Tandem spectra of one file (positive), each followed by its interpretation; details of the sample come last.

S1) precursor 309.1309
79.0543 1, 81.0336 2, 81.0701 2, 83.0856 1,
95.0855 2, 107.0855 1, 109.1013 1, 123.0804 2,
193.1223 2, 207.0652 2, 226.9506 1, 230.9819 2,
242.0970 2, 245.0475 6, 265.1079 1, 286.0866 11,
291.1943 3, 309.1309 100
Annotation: The ion is C14H22NaO6+. This scan alone may not settle the call. RT 1.9 min.

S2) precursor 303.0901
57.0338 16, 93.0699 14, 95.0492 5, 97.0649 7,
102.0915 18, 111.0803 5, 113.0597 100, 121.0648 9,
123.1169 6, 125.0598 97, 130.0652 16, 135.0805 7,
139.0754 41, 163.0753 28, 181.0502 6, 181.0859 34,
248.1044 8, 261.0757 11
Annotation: Small ions: 139.0754 C8H11O2+, 135.0805 C9H11O+, 130.0652 C9H8N+, 125.0598 C7H9O2+, 123.1169 C9H15+, 121.0648 C8H9O+, 113.0597 C6H9O2+, 102.0915 C5H12NO+, 97.0649 C6H9O+, 93.0699 C7H9+, 57.0338 C3H5O+. Often a marker: 130.0652 (indole methylene); isomers are possible. RT 2.0 min.

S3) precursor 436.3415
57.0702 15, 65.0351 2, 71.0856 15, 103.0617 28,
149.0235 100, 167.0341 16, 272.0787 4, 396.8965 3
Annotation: C26H46NO4+; most likely C26H42O4 as [M+NH4]+. No structure assigned. Class: Benzene and substituted derivatives. RT 1.8 min.
Possible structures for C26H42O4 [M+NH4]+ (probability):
  Dinonyl phthalate, CCCCCCCCCOC(=O)c1ccccc1C(=O)OCCCCCCCCC, p=0.13
  Di(2,6-dimethyl-4-heptyl) phthalate, CC(C)CC(CC(C)C)OC(=O)c1ccccc1C(=O)OC(CC(C)C)CC(C)C, p=0.04
  other, p=0.83
Annotated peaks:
  57.0702 C4H9+
  71.0856 C5H11+
  149.0235 C8H5O3+
  167.0341 C8H7O4+

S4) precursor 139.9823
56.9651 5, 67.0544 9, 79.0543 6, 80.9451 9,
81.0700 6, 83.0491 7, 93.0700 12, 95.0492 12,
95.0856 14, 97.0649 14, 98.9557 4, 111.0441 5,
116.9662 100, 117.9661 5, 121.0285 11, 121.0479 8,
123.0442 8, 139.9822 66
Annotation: No confident match or formula. RT 1.7 min.

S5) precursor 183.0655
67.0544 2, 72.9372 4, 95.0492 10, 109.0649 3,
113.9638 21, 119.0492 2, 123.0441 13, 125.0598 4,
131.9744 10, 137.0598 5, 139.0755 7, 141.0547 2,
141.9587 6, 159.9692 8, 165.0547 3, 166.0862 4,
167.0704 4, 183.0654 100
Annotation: C9H11O4+; most likely C9H10O4 as [M+H]+. No structure assigned. RT 1.7 min.

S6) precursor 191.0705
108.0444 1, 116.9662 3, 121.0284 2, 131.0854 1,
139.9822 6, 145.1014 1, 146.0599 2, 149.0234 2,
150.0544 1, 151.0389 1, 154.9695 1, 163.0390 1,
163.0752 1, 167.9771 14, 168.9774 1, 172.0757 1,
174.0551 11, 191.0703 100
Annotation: Best ion formula, uncertain: C11H11O3+. This scan alone may not settle the call. RT 1.9 min.

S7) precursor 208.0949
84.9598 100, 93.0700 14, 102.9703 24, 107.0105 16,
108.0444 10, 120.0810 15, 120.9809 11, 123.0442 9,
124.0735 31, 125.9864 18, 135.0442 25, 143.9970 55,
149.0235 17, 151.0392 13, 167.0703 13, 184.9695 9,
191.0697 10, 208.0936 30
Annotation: Best ion formula, uncertain: C9H15NNaO3+. Another ion of the same compound would help confirm this. Some main peaks are unassigned, so the spectrum may be mixed. RT 1.9 min.

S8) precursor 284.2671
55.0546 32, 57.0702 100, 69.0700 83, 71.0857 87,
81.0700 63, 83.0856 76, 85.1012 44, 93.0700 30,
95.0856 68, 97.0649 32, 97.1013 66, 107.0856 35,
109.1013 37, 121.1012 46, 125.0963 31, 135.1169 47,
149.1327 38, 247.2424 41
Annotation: Small ions: 83.0856 C6H11+, 81.0700 C6H9+, 71.0857 C5H11+, 69.0700 C5H9+, 57.0702 C4H9+, 55.0546 C4H7+. RT 1.8 min.

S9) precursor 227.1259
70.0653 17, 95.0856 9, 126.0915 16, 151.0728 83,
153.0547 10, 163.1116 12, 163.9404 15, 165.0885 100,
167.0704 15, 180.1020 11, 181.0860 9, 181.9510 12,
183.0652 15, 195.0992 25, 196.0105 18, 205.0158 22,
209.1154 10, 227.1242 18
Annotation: Neutral losses: H2O to 209.1154, CH4O to 195.0992. Small ions: 163.1116 C11H15O+, 153.0547 C8H9O3+, 70.0653 C4H8N+. Often a marker: 70.0653 (proline immonium); isomers are possible. RT 1.8 min.

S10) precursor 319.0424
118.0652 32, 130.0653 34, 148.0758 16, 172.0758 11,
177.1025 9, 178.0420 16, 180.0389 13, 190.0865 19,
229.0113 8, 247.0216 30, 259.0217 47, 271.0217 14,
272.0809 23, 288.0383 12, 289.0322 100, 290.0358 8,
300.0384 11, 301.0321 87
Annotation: Likely metal adduct ion. RT 1.6 min.

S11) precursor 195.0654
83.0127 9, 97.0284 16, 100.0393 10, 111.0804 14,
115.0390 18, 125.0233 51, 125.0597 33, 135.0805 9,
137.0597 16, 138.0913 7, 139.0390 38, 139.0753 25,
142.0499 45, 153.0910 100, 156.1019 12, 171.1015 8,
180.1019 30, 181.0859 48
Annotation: C10H11O4+; most likely C10H10O4 as [M+H]+. No structure assigned. Some main peaks are unassigned, so the spectrum may be mixed. RT 1.9 min.

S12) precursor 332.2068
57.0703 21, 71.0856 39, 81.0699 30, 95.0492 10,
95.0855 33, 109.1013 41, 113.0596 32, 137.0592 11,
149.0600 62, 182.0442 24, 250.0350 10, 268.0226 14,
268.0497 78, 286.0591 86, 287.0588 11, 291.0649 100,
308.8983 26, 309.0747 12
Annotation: Best ion formula, uncertain: C16H30NO6+. This scan alone may not settle the call. RT 1.9 min.

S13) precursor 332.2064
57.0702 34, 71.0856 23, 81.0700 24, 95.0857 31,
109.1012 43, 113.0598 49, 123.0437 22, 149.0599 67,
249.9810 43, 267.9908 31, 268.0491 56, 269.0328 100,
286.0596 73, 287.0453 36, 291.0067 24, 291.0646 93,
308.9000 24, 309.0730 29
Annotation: Best ion formula, uncertain: C16H30NO6+. This scan alone may not settle the call. RT 1.7 min.

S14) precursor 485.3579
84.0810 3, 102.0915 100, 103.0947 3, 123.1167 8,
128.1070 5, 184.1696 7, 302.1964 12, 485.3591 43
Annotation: Likely CC1(C)CC(OC(=O)CCC(=O)OC2CC(C)(C)N(CCO)C(C)(C)C2)CC(C)(C)N1CCO (C26H48N2O6, [M+H]+). Class: Piperidines. RT 1.9 min.
Possible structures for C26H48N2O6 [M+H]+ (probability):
  CC1(C)CC(OC(=O)CCC(=O)OC2CC(C)(C)N(CCO)C(C)(C)C2)CC(C)(C)N1CCO, p=0.72
  CCON1C(C)(C)CC(OC(=O)CCC(=O)OC2CC(C)(C)N(OCC)C(C)(C)C2)CC1(C)C, p=0.04
  other, p=0.24
Annotated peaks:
  102.0915 C5H12NO+
  123.1167 C9H15+
  128.1070 C7H14NO+
  184.1696 C11H22NO+
  302.1964 C15H28NO5+
  485.3591 precursor

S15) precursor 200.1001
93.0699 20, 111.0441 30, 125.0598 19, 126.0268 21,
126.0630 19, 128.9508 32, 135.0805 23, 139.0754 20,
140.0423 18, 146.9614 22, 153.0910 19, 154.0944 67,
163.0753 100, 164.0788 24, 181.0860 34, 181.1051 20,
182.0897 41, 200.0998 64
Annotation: C10H15O4+; most likely C10H14O4 as [M+H]+. No structure assigned. The selected precursor is its M+1 isotope peak. RT 1.8 min.

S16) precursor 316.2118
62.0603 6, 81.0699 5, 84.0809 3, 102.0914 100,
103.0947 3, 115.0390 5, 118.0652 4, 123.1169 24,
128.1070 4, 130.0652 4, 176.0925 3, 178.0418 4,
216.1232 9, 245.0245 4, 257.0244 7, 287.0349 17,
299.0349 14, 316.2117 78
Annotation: Tentatively COC(=O)CCC(=O)OCCN1C(C)(C)CC(O)CC1(C)C or a related isomer (C16H29NO5, [M+H]+). RT 1.8 min.
Possible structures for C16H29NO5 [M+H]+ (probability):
  COC(=O)CCC(=O)OCCN1C(C)(C)CC(O)CC1(C)C, p=0.12
  C=C(CC(=O)OC)OOCCN1C(C)(C)CC(O)CC1(C)C, p=0.03
  other, p=0.85
Annotated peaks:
  62.0603 C2H8NO+
  81.0699 C6H9+
  102.0914 C5H12NO+
  115.0390 C5H7O3+
  118.0652 C8H8N+
  123.1169 C9H15+
  216.1232 C10H18NO4+
  316.2117 precursor

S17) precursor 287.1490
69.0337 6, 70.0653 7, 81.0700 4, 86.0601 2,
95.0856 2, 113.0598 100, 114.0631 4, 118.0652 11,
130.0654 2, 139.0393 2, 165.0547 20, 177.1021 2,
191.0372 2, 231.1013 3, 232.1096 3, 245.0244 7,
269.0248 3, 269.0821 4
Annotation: [M+H]+ of C14H22O6; best candidate, uncertain: C=C(C)C(=O)OCCOCCOCCOC(=O)C(=C)C. This scan alone may not settle the call. RT 1.9 min.
Possible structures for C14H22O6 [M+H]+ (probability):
  C=C(C)C(=O)OCCOCCOCCOC(=O)C(=C)C, p=0.59
  other, p=0.41
Annotated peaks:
  69.0337 C4H5O+
  113.0598 C6H9O2+

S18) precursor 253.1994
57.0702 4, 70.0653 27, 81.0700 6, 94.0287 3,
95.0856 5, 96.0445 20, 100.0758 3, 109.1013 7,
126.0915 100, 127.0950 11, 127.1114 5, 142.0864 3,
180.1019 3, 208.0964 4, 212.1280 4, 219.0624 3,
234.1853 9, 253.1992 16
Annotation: The ion is C15H26NO2+. The selected precursor is its M+1 isotope peak. RT 1.9 min.

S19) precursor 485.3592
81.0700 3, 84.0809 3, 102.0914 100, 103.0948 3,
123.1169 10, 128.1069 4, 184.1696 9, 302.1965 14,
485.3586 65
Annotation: Likely CC1(C)CC(OC(=O)CCC(=O)OC2CC(C)(C)N(CCO)C(C)(C)C2)CC(C)(C)N1CCO (C26H48N2O6, [M+H]+). RT 1.7 min.
Possible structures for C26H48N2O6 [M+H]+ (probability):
  CC1(C)CC(OC(=O)CCC(=O)OC2CC(C)(C)N(CCO)C(C)(C)C2)CC(C)(C)N1CCO, p=0.72
  CCON1C(C)(C)CC(OC(=O)CCC(=O)OC2CC(C)(C)N(OCC)C(C)(C)C2)CC1(C)C, p=0.04
  other, p=0.24
Annotated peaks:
  102.0914 C5H12NO+
  123.1169 C9H15+
  184.1696 C11H22NO+
  302.1965 C15H28NO5+
  485.3586 precursor

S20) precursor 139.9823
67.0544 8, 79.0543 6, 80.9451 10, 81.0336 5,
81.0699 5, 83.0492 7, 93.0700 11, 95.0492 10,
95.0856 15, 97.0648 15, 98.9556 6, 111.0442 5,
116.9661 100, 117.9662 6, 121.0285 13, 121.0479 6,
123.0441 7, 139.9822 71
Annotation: No annotation. RT 1.9 min.

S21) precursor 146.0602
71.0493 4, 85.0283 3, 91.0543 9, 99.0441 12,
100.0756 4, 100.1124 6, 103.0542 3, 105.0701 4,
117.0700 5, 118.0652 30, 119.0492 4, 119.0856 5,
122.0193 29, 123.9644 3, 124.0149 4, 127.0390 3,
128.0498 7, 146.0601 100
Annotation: Best ion formula, uncertain: C9H8NO+. RT 2.0 min.

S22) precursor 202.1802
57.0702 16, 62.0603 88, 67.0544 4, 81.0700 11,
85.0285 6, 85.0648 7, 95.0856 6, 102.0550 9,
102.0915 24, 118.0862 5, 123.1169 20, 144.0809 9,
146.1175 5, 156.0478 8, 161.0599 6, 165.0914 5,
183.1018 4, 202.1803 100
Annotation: Likely 4-Hydroxy-1-(2-hydroxyethyl)-2,2,6,6-tetramethylpiperidine, CC1(C)CC(O)CC(C)(C)N1CCO (C11H23NO2, [M+H]+). RT 1.8 min.
Possible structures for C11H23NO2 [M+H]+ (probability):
  4-Hydroxy-1-(2-hydroxyethyl)-2,2,6,6-tetramethylpiperidine, CC1(C)CC(O)CC(C)(C)N1CCO, p=0.80
  other, p=0.20
Annotated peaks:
  57.0702 C4H9+
  62.0603 C2H8NO+
  67.0544 C5H7+
  81.0700 C6H9+
  85.0285 C4H5O2+
  85.0648 C5H9O+
  95.0856 C7H11+
  102.0550 C4H8NO2+
  102.0915 C5H12NO+
  118.0862 C5H12NO2+ (C6H12 lost)
  123.1169 C9H15+ (C2H9NO2 lost)
  146.1175 C7H16NO2+ (C4H8 lost)
  202.1803 precursor

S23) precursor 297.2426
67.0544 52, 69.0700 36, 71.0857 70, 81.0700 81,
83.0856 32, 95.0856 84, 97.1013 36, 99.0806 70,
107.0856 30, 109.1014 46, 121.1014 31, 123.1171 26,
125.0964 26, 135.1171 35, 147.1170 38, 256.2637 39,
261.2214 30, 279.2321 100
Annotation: Neutral losses: H2O to 279.2321, 2 H2O to 261.2214. Small ions: 135.1171 C10H15+, 125.0964 C8H13O+, 123.1171 C9H15+, 121.1014 C9H13+, 109.1014 C8H13+, 107.0856 C8H11+, 99.0806 C6H11O+, 97.1013 C7H13+, 95.0856 C7H11+, 83.0856 C6H11+, 81.0700 C6H9+, 71.0857 C5H11+, 69.0700 C5H9+, 67.0544 C5H7+. RT 1.8 min.

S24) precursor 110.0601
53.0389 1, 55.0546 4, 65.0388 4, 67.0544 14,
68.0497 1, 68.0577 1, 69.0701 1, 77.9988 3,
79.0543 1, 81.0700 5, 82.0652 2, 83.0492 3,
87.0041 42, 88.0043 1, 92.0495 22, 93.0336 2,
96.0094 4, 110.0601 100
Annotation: The ion is C6H8NO+. Possibly formed in the source. RT 1.7 min.

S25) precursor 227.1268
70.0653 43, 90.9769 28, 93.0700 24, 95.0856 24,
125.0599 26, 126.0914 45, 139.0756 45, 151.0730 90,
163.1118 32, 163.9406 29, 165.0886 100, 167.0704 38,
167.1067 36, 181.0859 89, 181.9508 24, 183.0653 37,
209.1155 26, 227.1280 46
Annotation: Neutral losses: H2O to 209.1155, C2H6O to 181.0859, C2H4O2 to 167.1067, CH2O2 + H2O to 163.1118. Small ions: 167.0704 C9H11O3+, 163.1118 C11H15O+, 139.0756 C8H11O2+, 125.0599 C7H9O2+, 95.0856 C7H11+, 93.0700 C7H9+, 70.0653 C4H8N+. Often a marker: 70.0653 (proline immonium); isomers are possible. RT 2.0 min.

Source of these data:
Organism or sample type: Alternaria
Instrument: Q Exactive
Preparation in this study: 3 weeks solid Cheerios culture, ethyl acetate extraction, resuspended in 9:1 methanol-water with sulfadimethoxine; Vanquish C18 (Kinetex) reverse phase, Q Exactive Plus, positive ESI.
Run details: method: C18 reverse phase, positive ESI, Q Exactive; material: fungal culture extract; time: 3 weeks; extract: ethyl acetate
Study: Chemical and Genetic Fungal Diversity
